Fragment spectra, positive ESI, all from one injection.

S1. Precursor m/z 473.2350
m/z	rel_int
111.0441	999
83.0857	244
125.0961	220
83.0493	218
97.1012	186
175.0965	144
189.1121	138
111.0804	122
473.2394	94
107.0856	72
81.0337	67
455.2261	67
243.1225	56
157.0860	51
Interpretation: By mass alone: 111.0441 C6H7O2+, 83.0857 C6H11+, 83.0493 C5H7O+. Formula candidates: C21H38NaO10+ (score 0.36, explains 100%). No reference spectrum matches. Elutes at 229 s.

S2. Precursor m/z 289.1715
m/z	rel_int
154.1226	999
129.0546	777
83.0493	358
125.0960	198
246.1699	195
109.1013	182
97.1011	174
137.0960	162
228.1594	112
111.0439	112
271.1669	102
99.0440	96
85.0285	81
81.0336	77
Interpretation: By mass alone: 109.1013 C8H13+, 97.1011 C7H13+, 83.0493 C5H7O+. No confident formula. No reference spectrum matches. Elutes at 152 s.

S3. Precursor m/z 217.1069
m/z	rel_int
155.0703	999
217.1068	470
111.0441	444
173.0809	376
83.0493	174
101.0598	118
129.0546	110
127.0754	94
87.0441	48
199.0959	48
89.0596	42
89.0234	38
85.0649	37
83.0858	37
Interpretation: Assigned ions: 173.0809 C8H13O4+, 155.0703 C8H11O3+, 111.0441 C6H7O2+. [M+H]+ of C10H16O5; best candidate, uncertain: Lactone G (AA-DEG), O=C1CCCCC(=O)OCCOCCO1. (p = 0.54). Elutes at 132 s.
Ranked candidates for C10H16O5 [M+H]+: 54% Lactone G (AA-DEG), O=C1CCCCC(=O)OCCOCCO1; 46% none of these

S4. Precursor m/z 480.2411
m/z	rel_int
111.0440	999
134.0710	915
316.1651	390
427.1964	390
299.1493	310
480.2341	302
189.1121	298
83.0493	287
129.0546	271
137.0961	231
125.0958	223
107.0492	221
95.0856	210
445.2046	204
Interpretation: Neutral losses: H2O + NH3 to 445.2046. By mass alone: 134.0710 C7H8N3+, 111.0440 C6H7O2+, 83.0493 C5H7O+. No confident formula. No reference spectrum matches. Elutes at 216 s.

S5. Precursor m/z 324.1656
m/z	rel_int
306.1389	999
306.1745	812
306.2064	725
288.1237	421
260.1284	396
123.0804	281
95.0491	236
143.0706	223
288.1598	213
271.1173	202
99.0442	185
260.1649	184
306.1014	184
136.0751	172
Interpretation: By mass alone: 143.0706 C7H11O3+, 99.0442 C5H7O2+, 95.0491 C6H7O+. No confident formula. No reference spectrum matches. Elutes at 144 s.

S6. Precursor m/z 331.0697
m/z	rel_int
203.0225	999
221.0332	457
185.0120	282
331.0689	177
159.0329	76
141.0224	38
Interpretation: Neutral losses: C6H10O4 to 185.0120. No confident formula. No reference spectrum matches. Elutes at 46 s.

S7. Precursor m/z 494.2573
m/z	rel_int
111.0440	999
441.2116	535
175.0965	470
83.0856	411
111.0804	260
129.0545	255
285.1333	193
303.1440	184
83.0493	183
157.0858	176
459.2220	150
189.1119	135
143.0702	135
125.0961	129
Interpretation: Best ion formula, uncertain: C22H40NO11+. (p = 0.56). Elutes at 219 s.

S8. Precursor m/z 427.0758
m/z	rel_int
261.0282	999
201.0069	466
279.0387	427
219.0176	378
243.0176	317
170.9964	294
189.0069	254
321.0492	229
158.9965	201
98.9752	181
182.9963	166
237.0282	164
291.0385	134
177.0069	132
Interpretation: Reads as metal adduct ion. (p = 0.58). Elutes at 21 s.

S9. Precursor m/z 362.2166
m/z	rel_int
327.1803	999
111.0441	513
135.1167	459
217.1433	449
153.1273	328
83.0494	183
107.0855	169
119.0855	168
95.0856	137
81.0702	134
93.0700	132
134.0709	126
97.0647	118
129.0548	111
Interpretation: Neutral losses: H2O + NH3 to 327.1803. By mass alone: 153.1273 C10H17O+, 135.1167 C10H15+, 111.0441 C6H7O2+. Formula candidates: C17H32NO7+ (score 0.66, explains 93%). If right, neutral C17H28O7, [M+NH4]+. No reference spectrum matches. Elutes at 246 s.

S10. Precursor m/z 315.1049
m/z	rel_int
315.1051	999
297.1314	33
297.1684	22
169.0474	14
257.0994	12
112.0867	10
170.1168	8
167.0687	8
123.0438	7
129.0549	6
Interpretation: Neutral losses: C6H10O4 to 169.0474. Best ion formula, uncertain: C12H20NaO8+. Elutes at 63 s.

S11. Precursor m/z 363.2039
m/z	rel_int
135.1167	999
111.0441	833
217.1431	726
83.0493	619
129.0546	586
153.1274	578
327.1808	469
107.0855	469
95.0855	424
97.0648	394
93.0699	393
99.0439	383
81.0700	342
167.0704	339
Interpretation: By mass alone: 135.1167 C10H15+, 111.0441 C6H7O2+, 83.0493 C5H7O+. No confident formula. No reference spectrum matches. Elutes at 217 s.

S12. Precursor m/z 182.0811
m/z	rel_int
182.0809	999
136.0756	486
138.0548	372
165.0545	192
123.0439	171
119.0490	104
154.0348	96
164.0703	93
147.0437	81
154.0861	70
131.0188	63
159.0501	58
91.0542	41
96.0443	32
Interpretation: Neutral losses: NH3 to 165.0545, H2O to 164.0703, H2O + NH3 to 147.0437, CH2O2 to 136.0756. Peaks explained: 165.0545 C9H9O3+, 164.0703 C9H10NO2+, 138.0548 C7H8NO2+, 136.0756 C8H10NO+, 123.0439 C7H7O2+, 119.0490 C8H7O+. [M+H]+ of C9H11NO3; best candidate, uncertain: Tyrosine, NC(Cc1ccc(O)cc1)C(=O)O. (p = 0.58). Elutes at 25 s.
Ranked candidates for C9H11NO3 [M+H]+: 58% Tyrosine, NC(Cc1ccc(O)cc1)C(=O)O; 8% o-Tyrosine, NC(Cc1ccccc1O)C(=O)O; 3% 3-Hydroxyphenylalanine, NC(Cc1cccc(O)c1)C(=O)O; 31% none of these

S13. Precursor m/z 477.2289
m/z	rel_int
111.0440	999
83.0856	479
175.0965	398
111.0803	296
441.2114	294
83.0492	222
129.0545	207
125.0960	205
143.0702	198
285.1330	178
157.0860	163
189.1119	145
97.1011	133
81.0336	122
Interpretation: By mass alone: 111.0803 C7H11O+, 111.0440 C6H7O2+, 83.0856 C6H11+. No confident formula. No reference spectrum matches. Elutes at 221 s.

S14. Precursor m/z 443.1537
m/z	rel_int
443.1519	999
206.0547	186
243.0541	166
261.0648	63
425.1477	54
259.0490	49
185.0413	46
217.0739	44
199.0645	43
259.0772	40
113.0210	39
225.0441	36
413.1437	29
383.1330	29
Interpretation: Neutral losses: CH2O to 413.1437, C2H4O2 to 383.1330. Best ion formula, uncertain: C18H28NaO11+. Elutes at 91 s.

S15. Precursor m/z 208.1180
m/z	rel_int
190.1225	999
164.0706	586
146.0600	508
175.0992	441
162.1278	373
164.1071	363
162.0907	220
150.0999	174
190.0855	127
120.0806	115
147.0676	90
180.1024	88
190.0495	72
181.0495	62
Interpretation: Best ion formula, uncertain: C8H18NO5+. This ion alone may not settle the call. Elutes at 70 s.

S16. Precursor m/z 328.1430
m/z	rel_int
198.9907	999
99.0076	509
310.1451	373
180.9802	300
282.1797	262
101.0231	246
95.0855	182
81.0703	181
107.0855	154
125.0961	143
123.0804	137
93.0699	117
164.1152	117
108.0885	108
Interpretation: By mass alone: 101.0231 C4H5O3+, 99.0076 C4H3O3+, 95.0855 C7H11+. No confident formula. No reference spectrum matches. Elutes at 233 s.

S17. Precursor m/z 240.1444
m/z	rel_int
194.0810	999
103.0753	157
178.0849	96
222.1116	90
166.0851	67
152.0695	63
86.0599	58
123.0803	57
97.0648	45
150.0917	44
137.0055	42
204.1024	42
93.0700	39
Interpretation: Best ion formula, uncertain: C9H22NO6+. This ion alone may not settle the call. Elutes at 84 s.

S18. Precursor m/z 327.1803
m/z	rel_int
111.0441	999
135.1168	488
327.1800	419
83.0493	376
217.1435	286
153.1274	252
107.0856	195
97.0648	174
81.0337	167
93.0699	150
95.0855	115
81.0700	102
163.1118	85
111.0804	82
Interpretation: Ion formula C17H27O6+; adduct and structure open. This scan alone may not settle the call. (p = 0.90). Elutes at 215 s.

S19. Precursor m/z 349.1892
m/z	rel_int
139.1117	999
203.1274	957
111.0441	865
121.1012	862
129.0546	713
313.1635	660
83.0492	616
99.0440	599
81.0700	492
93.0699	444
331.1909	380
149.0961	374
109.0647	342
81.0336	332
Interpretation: By mass alone: 139.1117 C9H15O+, 129.0546 C6H9O3+, 111.0441 C6H7O2+. No confident formula. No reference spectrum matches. Elutes at 198 s.

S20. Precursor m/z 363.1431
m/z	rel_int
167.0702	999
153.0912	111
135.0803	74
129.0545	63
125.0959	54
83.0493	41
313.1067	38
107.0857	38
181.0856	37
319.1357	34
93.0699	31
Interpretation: Best ion formula, uncertain: C19H23O7+. This ion alone may not settle the call. (p = 0.68). Elutes at 129 s.

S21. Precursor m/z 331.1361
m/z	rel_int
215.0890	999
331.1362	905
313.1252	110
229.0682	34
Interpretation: Neutral losses: H2O to 313.1252. Best ion formula, uncertain: C13H24NaO8+. This ion alone may not settle the call. (p = 0.64). Elutes at 83 s.

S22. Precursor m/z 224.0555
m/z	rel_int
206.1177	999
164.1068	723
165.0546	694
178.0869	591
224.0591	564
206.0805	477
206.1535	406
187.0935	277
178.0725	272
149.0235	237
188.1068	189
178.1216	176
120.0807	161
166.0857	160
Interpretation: Neutral losses: C2H5NO2 to 149.0235. By mass alone: 120.0807 C8H10N+. Possible markers: 120.0807 (phenylalanine immonium). No confident formula. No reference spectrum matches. Elutes at 38 s.

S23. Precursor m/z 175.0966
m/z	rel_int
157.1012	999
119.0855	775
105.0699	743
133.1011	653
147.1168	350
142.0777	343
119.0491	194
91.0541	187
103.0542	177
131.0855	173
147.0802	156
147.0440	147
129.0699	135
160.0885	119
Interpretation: Ion formula C8H15O4+; adduct and structure open. This ion alone may not settle the call. Elutes at 159 s.

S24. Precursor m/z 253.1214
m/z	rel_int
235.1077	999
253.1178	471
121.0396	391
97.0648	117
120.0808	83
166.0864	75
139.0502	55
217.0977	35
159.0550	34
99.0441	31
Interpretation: By mass alone: 120.0808 C8H10N+, 97.0648 C6H9O+. No confident formula. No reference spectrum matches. Elutes at 46 s.

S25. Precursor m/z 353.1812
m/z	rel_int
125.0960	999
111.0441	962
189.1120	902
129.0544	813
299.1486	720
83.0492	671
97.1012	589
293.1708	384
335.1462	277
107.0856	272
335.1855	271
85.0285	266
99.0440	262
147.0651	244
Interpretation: Neutral losses: 3 H2O to 299.1486. Best ion formula, uncertain: C15H29O9+. This ion alone may not settle the call. (p = 0.72). Elutes at 161 s.

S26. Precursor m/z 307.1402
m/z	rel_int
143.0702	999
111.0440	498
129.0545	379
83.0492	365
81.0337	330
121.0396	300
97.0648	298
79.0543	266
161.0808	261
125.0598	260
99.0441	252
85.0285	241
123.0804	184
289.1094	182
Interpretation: By mass alone: 143.0702 C7H11O3+, 129.0545 C6H9O3+, 111.0440 C6H7O2+. Formula candidates: C14H19N4O4+ (score 0.69, explains 96%). If right, neutral C14H18N4O4, [M+H]+. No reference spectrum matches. Elutes at 143 s.

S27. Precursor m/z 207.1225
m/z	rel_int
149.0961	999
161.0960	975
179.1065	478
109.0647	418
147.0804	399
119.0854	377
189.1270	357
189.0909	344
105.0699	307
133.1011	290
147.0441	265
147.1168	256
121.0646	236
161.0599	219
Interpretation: No confident formula. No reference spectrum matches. Elutes at 124 s.

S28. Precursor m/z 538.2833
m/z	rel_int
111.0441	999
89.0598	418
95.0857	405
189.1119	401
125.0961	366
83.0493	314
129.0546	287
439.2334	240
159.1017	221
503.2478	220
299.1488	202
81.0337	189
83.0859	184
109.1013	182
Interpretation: Formula candidates: C28H44NO7S+ (score 0.85, explains 95%). Assuming C28H44NO7S+: fragments: 189.1119 C9H17O4+, 111.0441 C6H7O2+, 95.0857 C7H11+, 83.0493 C5H7O+. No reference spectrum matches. Elutes at 224 s.

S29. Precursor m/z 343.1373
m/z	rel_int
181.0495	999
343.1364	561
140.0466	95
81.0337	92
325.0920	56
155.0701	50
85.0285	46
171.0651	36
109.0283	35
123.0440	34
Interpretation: Best ion formula, uncertain: C14H24NaO8+. This ion alone may not settle the call. (p = 0.54). Elutes at 159 s.

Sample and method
Study organism: Homo sapiens
Instrument: Q Exactive
Study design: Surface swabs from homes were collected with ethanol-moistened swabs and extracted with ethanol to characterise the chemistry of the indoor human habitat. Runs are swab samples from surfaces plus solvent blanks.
Extract: ethanol
Setting: house
Material: surface swab
Title: Homechem LCMS data
